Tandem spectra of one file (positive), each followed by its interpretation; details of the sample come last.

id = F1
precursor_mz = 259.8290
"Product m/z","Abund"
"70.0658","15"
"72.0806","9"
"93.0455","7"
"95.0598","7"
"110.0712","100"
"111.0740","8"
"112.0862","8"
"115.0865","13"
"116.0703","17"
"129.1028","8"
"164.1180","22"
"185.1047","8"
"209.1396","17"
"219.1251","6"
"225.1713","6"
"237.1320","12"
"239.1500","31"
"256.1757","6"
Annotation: No annotation. Eluted at 3.5 min.

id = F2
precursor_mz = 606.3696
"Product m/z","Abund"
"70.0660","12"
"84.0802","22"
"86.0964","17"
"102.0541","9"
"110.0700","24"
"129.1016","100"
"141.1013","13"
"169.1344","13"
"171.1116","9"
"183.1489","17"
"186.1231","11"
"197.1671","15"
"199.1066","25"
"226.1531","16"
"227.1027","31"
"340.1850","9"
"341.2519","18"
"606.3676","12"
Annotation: Low-mass fragments fit 86.0964 C5H12N+, 84.0802 C5H10N+. Eluted at 3.6 min.

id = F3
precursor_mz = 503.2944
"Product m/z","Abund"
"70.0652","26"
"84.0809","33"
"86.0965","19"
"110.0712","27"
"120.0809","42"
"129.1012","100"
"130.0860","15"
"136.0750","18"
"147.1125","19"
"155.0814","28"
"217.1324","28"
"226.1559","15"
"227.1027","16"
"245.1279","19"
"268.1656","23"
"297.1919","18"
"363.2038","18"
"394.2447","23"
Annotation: Low-mass fragments fit 155.0814 C7H11N2O2+, 147.1125 C6H15N2O2+, 130.0860 C6H12NO2+, 120.0809 C8H10N+, 110.0712 C5H8N3+, 86.0965 C5H12N+, 84.0809 C5H10N+, 70.0652 C4H8N+. Eluted at 3.7 min.

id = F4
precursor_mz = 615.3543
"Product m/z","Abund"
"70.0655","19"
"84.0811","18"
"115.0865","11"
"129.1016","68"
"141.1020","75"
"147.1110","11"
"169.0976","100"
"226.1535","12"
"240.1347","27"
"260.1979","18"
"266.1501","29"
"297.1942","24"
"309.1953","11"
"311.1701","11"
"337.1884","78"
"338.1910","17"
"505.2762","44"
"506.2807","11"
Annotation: Low-mass fragments fit 169.0976 C8H13N2O2+, 141.1020 C7H13N2O+, 115.0865 C5H11N2O+, 84.0811 C5H10N+, 70.0655 C4H8N+. Eluted at 3.5 min.

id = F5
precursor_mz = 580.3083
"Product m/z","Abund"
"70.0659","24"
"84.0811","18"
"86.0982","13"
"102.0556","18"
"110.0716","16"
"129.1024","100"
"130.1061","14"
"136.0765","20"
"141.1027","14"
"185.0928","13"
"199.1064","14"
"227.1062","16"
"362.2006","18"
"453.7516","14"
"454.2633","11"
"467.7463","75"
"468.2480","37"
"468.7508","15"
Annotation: Low-mass fragments fit 141.1027 C7H13N2O+, 129.1024 C6H13N2O+, 84.0811 C5H10N+. Eluted at 3.6 min.

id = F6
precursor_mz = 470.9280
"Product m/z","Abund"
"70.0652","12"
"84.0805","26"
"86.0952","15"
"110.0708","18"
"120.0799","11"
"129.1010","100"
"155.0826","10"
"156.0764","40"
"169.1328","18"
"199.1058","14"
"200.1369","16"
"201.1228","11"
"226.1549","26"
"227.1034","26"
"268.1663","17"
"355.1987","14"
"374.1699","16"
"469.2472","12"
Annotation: Low-mass fragments fit 156.0764 C6H10N3O2+, 110.0708 C5H8N3+, 84.0805 C5H10N+, 70.0652 C4H8N+. Eluted at 3.7 min.

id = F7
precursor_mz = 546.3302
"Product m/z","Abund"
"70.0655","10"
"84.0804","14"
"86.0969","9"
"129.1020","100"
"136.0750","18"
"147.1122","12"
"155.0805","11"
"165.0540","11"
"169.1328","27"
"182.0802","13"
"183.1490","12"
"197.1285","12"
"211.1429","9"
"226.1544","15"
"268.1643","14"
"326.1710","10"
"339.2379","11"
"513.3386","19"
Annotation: Tentative composition C27H48NO10+. This spectrum alone may not be enough to confirm it. Much of the strong signal is not assigned to this ion. Eluted at 3.6 min.

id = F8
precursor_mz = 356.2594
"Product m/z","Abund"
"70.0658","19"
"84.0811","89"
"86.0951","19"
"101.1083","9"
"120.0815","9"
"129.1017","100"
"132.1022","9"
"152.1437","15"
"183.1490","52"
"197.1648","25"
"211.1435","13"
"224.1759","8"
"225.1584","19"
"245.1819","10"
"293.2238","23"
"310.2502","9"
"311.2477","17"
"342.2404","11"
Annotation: Low-mass fragments fit 152.1437 C10H18N+, 132.1022 C6H14NO2+, 84.0811 C5H10N+. Eluted at 3.5 min.

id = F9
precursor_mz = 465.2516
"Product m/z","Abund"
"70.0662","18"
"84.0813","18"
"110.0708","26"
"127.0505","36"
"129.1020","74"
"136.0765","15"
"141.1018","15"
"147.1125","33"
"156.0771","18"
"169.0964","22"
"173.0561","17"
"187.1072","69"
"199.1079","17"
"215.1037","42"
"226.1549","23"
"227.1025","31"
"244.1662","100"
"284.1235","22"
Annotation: Low-mass fragments fit 173.0561 C6H9N2O4+, 147.1125 C6H15N2O2+, 141.1018 C7H13N2O+, 129.1020 C6H13N2O+, 127.0505 C5H7N2O2+, 110.0708 C5H8N3+, 84.0813 C5H10N+. Eluted at 3.5 min.

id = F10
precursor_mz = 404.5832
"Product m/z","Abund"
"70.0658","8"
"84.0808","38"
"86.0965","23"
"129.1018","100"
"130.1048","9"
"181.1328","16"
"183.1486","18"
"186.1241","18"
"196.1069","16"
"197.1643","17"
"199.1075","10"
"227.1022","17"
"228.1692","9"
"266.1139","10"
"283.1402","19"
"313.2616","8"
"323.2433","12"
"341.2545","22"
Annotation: Low-mass fragments fit 86.0965 C5H12N+, 84.0808 C5H10N+. Eluted at 3.6 min.

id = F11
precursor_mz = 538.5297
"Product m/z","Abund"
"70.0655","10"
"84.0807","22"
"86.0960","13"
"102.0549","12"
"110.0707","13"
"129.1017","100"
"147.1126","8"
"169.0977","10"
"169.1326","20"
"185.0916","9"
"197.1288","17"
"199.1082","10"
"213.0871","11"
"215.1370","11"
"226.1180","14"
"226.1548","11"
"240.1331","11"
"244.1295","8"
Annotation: Low-mass fragments fit 147.1126 C6H15N2O2+, 110.0707 C5H8N3+, 102.0549 C4H8NO2+, 86.0960 C5H12N+, 84.0807 C5H10N+, 70.0655 C4H8N+. Eluted at 3.6 min.

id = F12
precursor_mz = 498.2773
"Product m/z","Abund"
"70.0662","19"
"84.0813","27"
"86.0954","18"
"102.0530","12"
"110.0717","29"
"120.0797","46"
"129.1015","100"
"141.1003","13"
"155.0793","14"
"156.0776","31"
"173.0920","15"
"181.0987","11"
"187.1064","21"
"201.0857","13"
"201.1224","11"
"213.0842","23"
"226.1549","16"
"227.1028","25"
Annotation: Low-mass fragments fit 173.0920 C7H13N2O3+, 84.0813 C5H10N+. Eluted at 3.7 min.

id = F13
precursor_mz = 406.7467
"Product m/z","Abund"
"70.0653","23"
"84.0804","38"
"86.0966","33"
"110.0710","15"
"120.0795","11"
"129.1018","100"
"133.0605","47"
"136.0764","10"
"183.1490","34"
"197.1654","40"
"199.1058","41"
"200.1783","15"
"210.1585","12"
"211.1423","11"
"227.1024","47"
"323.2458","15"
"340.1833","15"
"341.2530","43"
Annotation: Low-mass fragments fit 110.0710 C5H8N3+, 86.0966 C5H12N+, 84.0804 C5H10N+, 70.0653 C4H8N+. Eluted at 3.5 min.

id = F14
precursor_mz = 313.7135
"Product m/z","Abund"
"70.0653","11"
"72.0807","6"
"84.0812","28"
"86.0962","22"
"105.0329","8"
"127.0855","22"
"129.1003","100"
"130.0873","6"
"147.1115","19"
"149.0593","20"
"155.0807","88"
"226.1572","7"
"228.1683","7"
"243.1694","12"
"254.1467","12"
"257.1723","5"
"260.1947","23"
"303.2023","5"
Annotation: Low-mass fragments fit 86.0962 C5H12N+, 84.0812 C5H10N+, 72.0807 C4H10N+, 70.0653 C4H8N+. Eluted at 3.7 min.

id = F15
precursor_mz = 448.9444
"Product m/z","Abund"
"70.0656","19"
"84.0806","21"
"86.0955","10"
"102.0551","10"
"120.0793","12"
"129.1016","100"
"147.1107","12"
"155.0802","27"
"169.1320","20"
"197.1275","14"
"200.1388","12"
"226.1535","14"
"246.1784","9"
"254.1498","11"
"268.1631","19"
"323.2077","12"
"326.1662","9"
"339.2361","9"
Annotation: Low-mass fragments fit 102.0551 C4H8NO2+, 84.0806 C5H10N+, 70.0656 C4H8N+. Eluted at 3.7 min.

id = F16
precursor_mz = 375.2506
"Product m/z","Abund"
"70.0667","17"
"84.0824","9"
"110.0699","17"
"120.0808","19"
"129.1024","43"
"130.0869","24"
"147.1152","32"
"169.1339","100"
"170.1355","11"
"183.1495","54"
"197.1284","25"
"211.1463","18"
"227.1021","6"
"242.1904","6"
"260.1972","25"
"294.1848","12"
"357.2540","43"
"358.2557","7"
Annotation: Low-mass fragments fit 169.1339 C9H17N2O+, 129.1024 C6H13N2O+, 120.0808 C8H10N+. Eluted at 3.6 min.

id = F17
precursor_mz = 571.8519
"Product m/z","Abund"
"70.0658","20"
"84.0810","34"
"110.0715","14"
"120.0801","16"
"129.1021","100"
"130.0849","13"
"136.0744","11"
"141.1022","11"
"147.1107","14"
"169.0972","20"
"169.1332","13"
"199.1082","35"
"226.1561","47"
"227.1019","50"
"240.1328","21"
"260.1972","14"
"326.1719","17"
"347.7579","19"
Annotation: Low-mass fragments fit 169.1332 C9H17N2O+, 169.0972 C8H13N2O2+, 141.1022 C7H13N2O+, 129.1021 C6H13N2O+, 120.0801 C8H10N+, 110.0715 C5H8N3+, 84.0810 C5H10N+. Eluted at 3.5 min.

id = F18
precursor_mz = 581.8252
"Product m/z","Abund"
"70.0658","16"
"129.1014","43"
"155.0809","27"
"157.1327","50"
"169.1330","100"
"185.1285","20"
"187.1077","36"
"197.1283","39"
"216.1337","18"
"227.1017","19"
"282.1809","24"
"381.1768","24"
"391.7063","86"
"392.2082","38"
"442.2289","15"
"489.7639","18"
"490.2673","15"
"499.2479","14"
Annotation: No confident match or formula. Eluted at 3.5 min.

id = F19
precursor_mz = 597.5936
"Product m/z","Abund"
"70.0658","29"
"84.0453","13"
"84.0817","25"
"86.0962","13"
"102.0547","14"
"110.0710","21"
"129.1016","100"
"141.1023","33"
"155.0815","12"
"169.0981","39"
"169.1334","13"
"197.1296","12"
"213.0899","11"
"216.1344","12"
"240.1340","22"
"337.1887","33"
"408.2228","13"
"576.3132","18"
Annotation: Low-mass fragments fit 169.1334 C9H17N2O+, 155.0815 C7H11N2O2+, 141.1023 C7H13N2O+, 110.0710 C5H8N3+, 102.0547 C4H8NO2+, 86.0962 C5H12N+. Eluted at 3.5 min.

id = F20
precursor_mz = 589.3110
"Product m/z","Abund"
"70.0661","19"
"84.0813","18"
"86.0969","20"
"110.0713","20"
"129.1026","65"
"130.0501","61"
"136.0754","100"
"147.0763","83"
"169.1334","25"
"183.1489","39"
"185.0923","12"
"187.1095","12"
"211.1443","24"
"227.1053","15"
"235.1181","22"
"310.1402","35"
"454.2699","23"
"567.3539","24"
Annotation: Low-mass fragments fit 169.1334 C9H17N2O+, 147.0763 C5H11N2O3+, 136.0754 C8H10NO+, 130.0501 C5H8NO3+, 129.1026 C6H13N2O+, 110.0713 C5H8N3+, 86.0969 C5H12N+, 84.0813 C5H10N+. Eluted at 3.6 min.

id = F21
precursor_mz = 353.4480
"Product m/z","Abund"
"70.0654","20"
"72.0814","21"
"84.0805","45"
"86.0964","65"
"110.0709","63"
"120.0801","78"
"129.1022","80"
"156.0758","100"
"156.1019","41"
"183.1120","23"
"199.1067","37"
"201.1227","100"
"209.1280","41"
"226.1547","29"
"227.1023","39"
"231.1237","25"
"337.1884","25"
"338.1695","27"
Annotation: Low-mass fragments fit 129.1022 C6H13N2O+, 110.0709 C5H8N3+, 86.0964 C5H12N+, 84.0805 C5H10N+, 70.0654 C4H8N+. Eluted at 3.7 min.

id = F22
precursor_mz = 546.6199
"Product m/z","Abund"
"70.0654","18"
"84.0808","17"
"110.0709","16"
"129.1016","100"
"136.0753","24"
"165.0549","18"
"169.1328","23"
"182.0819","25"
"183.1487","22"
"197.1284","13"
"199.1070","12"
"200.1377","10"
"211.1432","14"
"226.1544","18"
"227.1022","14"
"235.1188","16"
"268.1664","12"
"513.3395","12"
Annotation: Low-mass fragments fit 136.0753 C8H10NO+, 110.0709 C5H8N3+, 84.0808 C5H10N+, 70.0654 C4H8N+. Eluted at 3.7 min.

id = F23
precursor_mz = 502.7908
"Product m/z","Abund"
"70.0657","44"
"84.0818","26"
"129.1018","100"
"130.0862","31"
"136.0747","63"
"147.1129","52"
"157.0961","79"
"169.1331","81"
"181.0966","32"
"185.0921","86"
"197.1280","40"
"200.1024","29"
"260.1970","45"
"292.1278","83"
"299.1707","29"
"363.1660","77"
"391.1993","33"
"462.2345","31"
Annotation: Low-mass fragments fit 147.1129 C6H15N2O2+, 130.0862 C6H12NO2+, 70.0657 C4H8N+. Eluted at 3.6 min.

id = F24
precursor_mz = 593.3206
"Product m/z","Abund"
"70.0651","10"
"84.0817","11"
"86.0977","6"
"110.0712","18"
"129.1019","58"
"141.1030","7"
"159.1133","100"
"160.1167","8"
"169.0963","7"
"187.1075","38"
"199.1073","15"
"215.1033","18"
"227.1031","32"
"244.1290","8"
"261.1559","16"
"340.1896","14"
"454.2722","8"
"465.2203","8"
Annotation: Low-mass fragments fit 159.1133 C7H15N2O2+, 129.1019 C6H13N2O+, 110.0712 C5H8N3+, 70.0651 C4H8N+. Eluted at 3.6 min.

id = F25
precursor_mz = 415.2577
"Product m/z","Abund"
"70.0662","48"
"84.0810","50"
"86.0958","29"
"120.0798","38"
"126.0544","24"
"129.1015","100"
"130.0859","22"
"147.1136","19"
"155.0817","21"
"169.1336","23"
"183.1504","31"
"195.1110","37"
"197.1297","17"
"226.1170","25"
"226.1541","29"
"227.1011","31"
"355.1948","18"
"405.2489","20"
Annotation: Low-mass fragments fit 169.1336 C9H17N2O+, 155.0817 C7H11N2O2+, 130.0859 C6H12NO2+, 86.0958 C5H12N+, 84.0810 C5H10N+. Eluted at 3.7 min.

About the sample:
Source given for the study: food metagenome
MS platform: maXis
Preparation in this study: Standard ethanol extraction; C18 reversed-phase UHPLC; Bruker maXis Impact Q-TOF, positive polarity data-dependent MS/MS.
Sample: material: duck (breast) raw; extract: ethanol; method: C18 RP-UHPLC, positive polarity, Bruker maXis Impact; treatment: raw
Study: GFOP - Food - Plate5 meat
